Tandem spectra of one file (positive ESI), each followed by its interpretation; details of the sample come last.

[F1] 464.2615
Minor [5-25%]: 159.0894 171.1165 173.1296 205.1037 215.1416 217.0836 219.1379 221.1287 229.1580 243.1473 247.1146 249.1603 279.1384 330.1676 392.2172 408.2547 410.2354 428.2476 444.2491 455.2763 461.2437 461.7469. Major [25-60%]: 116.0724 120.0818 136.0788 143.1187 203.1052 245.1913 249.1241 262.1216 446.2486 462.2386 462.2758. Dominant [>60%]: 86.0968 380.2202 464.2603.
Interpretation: Mass differences fit H2O to 446.2486. Fragments with one fitting formula: 116.0724 C5H10NO2+, 86.0968 C5H12N+. Possible markers: 86.0968 (leucine or isoleucine immonium). Retention 2.6 min.

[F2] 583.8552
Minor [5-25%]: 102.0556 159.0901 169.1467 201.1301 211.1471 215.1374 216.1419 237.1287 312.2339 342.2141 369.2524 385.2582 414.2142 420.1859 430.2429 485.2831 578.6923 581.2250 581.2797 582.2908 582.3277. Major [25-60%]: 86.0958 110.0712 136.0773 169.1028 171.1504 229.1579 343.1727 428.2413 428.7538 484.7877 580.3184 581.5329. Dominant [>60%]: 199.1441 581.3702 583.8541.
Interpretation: Fragments with one fitting formula: 102.0556 C4H8NO2+, 86.0958 C5H12N+. Possible markers: 86.0958 (leucine or isoleucine immonium). Retention 4.0 min.

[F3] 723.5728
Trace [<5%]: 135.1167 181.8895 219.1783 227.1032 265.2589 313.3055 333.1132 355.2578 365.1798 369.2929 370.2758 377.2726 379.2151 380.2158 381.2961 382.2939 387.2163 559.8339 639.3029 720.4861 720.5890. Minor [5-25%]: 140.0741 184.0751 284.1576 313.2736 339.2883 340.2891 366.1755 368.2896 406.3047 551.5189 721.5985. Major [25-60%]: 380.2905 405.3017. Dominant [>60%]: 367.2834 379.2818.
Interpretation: Tentative formulas, best first: C43H80O6P+ 0.16. Retention 10.2 min.

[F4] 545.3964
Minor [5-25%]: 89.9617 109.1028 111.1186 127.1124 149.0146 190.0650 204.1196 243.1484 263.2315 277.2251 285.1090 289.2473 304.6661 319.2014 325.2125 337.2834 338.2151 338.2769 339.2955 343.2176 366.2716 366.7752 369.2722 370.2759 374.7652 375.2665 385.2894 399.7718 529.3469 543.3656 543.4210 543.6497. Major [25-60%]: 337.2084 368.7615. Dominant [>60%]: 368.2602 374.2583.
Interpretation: Ion formula probably C30H58O6P+. Another ion of the same compound would help confirm this. Some main peaks are unassigned, so the spectrum may be mixed. Retention 9.3 min.

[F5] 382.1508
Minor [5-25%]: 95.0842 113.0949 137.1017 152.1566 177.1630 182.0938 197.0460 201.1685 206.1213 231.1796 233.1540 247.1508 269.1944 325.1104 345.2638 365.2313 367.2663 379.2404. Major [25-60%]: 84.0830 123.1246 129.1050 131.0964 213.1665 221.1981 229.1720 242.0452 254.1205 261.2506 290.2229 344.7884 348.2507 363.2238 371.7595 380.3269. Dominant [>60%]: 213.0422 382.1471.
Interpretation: Mass differences fit C6H8O6 to 206.1213. Fragments with one fitting formula: 84.0830 C5H10N+. Possible markers: 84.0830 (lysine or pipecolate immonium). Retention 6.5 min.

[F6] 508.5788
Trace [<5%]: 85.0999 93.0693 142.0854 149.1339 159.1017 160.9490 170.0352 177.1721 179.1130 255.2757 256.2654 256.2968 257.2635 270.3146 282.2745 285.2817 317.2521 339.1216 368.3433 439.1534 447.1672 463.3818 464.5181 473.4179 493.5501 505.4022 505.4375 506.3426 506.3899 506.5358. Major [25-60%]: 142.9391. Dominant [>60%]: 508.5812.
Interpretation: Fragments with one fitting formula: 149.1339 C11H17+, 85.0999 C6H13+. Retention 12.0 min.

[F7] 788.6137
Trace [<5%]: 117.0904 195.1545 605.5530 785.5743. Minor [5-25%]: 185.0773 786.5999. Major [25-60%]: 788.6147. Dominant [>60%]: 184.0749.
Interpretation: Likely formula C44H86NO8P ([M+H]+, ion C44H87NO8P+). Class: Glycerophospholipids. A better scan would help confirm this. Retention 12.5 min.

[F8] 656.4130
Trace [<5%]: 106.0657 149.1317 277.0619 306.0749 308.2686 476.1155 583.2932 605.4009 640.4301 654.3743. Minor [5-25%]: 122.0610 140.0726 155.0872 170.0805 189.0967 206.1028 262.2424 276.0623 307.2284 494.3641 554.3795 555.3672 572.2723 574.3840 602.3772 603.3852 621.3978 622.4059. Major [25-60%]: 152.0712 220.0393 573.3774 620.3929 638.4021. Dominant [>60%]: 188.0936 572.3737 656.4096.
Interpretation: Tentative formulas, best first: C31H63NO11P+ 0.69; C33H58N3O10+ 0.27. Top candidate: [M+H]+ of C31H62NO11P. If C31H63NO11P+: main product ions: 638.4021 C31H61NO10P+, 620.3929 C31H59NO9P+, 603.3852 C28H60O11P+, 574.3840 C30H57NO7P+, 573.3774 C27H58O10P+, 572.3737 C30H55NO7P+, 555.3672 C27H56O9P+, 554.3795 C27H57NO8P+, 494.3641 C25H53NO6P+, 307.2284 C19H31O3+, 277.0619 C14H14O4P+, 206.1028 C8H16NO5+, 188.0936 C8H14NO4+, 170.0805 C8H12NO3+, 155.0872 C12H11+, 152.0712 C8H10NO2+, 149.1317 C11H17+, 140.0726 C7H10NO2+, 122.0610 C7H8NO+, 106.0657 C7H8N+. Mass differences fit H2O to 638.4021, 2 H2O to 620.3929, 3 H2O to 602.3772. Retention 9.2 min.

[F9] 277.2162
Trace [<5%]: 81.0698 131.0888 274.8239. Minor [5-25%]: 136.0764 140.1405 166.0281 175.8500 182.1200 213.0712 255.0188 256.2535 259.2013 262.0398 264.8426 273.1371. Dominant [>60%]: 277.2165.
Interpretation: Composition C16H30NaO2+; not identified further. Another ion of the same compound would help confirm this. Retention 9.5 min.

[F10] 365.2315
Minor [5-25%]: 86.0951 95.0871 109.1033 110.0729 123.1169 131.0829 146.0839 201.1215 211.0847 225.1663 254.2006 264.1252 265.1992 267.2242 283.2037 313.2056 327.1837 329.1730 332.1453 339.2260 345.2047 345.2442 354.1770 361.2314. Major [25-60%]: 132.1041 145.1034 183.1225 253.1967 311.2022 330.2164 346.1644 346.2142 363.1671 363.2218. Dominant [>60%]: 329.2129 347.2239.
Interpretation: Mass differences fit H2O to 347.2239, 2 H2O to 329.2129, 3 H2O to 311.2022. Fragments with one fitting formula: 109.1033 C8H13+, 95.0871 C7H11+, 86.0951 C5H12N+. Possible markers: 86.0951 (leucine or isoleucine immonium). Retention 3.7 min.

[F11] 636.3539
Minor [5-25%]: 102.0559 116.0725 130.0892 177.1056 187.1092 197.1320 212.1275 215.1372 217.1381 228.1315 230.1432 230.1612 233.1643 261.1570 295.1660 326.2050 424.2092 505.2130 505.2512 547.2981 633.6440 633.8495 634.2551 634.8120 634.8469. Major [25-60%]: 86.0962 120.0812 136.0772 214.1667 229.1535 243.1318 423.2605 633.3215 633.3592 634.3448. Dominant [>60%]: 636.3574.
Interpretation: Fragments with one fitting formula: 116.0725 C5H10NO2+, 102.0559 C4H8NO2+, 86.0962 C5H12N+. Possible markers: 86.0962 (leucine or isoleucine immonium). Retention 3.3 min.

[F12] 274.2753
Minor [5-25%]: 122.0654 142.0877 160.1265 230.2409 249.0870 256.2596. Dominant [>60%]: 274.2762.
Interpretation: Composition C16H36NO2+; not identified further. A better scan would help confirm this. Retention 12.7 min.

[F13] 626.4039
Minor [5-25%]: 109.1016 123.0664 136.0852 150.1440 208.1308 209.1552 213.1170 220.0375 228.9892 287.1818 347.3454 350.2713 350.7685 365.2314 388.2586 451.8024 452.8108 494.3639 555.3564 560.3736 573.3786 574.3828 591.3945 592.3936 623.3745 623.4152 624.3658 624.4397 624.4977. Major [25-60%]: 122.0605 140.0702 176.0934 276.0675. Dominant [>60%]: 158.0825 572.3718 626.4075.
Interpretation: Mass differences fit 3 H2O to 572.3718, C5H8O4 to 494.3639. Retention 9.4 min.

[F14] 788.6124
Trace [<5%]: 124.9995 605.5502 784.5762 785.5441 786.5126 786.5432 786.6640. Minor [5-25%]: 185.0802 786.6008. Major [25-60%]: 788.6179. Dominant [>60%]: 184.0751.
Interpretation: Likely formula C44H86NO8P ([M+H]+, ion C44H87NO8P+). Class: Glycerophospholipids. Retention 10.9 min.

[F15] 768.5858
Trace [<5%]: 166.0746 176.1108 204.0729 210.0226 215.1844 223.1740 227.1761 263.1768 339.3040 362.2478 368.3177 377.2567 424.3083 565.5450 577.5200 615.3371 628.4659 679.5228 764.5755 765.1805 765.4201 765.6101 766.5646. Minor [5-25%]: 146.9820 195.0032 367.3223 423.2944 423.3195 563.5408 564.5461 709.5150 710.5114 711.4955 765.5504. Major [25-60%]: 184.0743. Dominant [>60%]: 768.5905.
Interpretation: Ion formula probably C42H84NNaO7P+. A better scan would help confirm this. Retention 11.3 min.
Annotated peaks: 768.5905 = C42H84NNaO7P+ precursor; 710.5114 = C38H74NNaO7P+ loss of C4H10; 709.5150 = C39H75NaO7P+ loss of C3H9N; 195.0032 = C3H9NaO6P+; 146.9820 = C2H5NaO4P+

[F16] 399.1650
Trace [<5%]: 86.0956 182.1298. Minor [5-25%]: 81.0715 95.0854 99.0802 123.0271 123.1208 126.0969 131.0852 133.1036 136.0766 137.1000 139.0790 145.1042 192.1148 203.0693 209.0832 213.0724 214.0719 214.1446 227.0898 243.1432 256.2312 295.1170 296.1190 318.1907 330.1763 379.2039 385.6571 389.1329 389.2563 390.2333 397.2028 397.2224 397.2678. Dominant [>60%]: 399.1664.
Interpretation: Fragments with one fitting formula: 86.0956 C5H12N+, 81.0715 C6H9+. Possible markers: 86.0956 (leucine or isoleucine immonium). Retention 4.4 min.

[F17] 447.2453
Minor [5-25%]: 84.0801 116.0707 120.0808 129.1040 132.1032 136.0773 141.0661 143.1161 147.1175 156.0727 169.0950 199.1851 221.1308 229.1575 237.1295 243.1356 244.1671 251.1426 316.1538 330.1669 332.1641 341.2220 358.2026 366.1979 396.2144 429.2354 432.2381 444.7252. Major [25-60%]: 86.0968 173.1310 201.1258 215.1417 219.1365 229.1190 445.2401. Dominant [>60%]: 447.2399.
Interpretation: Tentative formulas, best first: C19H35N4O8+ 0.22; C24H35N2O6+ 0.11. Mass differences fit H2O to 429.2354, C8H13NO5 to 244.1671. Fragments with one fitting formula: 116.0707 C5H10NO2+, 86.0968 C5H12N+, 84.0801 C5H10N+. Possible markers: 86.0968 (leucine or isoleucine immonium), 84.0801 (lysine or pipecolate immonium). Retention 2.2 min.

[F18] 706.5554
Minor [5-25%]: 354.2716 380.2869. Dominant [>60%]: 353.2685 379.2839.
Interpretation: Tentative formulas, best first: C42H77NO5P+ 0.12. Retention 9.8 min.

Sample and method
Sample origin: Mus musculus
Instrument: maXis
Preparation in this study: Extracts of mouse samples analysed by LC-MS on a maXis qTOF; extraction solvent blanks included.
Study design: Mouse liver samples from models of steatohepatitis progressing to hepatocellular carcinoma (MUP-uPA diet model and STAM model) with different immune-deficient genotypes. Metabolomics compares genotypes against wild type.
Sample: genotype: Cd8a knockout; model: MUP-uPA
Title: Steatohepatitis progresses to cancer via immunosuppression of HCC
